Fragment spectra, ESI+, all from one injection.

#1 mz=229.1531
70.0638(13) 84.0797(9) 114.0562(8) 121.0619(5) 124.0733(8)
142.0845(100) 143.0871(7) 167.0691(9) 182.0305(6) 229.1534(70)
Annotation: Ion formula probably C11H21N2O3+. The call may need more than this one scan. Some main peaks are unassigned, so the spectrum may be mixed. It comes off at 0.4 min.

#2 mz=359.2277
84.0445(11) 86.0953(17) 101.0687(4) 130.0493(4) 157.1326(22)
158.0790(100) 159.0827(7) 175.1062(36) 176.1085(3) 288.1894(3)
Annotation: Ion formula probably C16H31N4O5+. It comes off at 3.0 min.
Chance of each structure for C16H30N4O5 [M+H]+: CCOC(=O)C(CCC(N)=O)NC(=O)C(C)NC(=O)C(N)CC(C)C (in silico): 0.11; not listed: 0.89
Peak assignments: 84.0445 = C4H6NO+; 86.0953 = C5H12N+; 157.1326 = C8H17N2O+; 175.1062 = C7H15N2O3+

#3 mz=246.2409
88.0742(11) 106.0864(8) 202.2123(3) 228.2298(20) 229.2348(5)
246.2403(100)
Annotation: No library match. No formula scored well. Precursor loses H2O to 228.2298. It comes off at 5.1 min.

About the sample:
Source given for the study: food metagenome
MS platform: maXis
Preparation in this study: Standard ethanol extraction of food; C18 reversed-phase UHPLC; Bruker maXis Impact qTOF, positive polarity LC-MS/MS.
Sample: material: kiwi ripe; method: C18 UHPLC, positive mode, maXis Impact; extract: ethanol
Data set: GFOP - Food - plate25 complex mixed
Tags: GFOP, Food, complex
